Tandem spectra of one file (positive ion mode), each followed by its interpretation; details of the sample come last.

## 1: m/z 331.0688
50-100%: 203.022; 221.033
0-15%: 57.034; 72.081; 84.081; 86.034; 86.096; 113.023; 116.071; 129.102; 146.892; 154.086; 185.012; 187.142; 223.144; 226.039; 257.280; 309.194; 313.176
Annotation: Candidate ion formulas, none certain: C11H15N4O6S+ (score 0.08, explains 75%). Precursor loses C6H10O4 to 185.012. Observed at 161 s.

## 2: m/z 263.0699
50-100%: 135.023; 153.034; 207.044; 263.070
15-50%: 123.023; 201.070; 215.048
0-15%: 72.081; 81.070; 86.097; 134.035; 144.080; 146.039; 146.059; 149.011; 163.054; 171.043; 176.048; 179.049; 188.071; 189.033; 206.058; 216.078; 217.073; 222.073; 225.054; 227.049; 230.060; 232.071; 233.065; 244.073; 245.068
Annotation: Reads as calcium adduct ion (CaC11H15N2O3+). (p = 0.59). Observed at 161 s.

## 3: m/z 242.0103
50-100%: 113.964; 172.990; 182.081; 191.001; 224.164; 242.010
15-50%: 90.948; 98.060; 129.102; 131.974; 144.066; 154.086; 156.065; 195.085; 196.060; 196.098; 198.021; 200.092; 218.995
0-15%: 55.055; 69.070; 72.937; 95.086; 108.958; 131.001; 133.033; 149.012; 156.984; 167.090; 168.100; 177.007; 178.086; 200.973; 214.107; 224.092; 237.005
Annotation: Reads as iron adduct ion (FeC8H12NO4+). A better scan would help confirm this. (p = 0.75). Observed at 162 s.

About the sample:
Organism or sample type: Hylobates lar
Mass spectrometer: Q Exactive
Study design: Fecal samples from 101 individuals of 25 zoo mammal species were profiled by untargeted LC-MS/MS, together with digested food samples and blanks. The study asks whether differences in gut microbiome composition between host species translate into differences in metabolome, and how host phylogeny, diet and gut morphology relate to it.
Method: LC-MS/MS, Q Exactive, DDA
Material: feces
Extract: 50% methanol
Project: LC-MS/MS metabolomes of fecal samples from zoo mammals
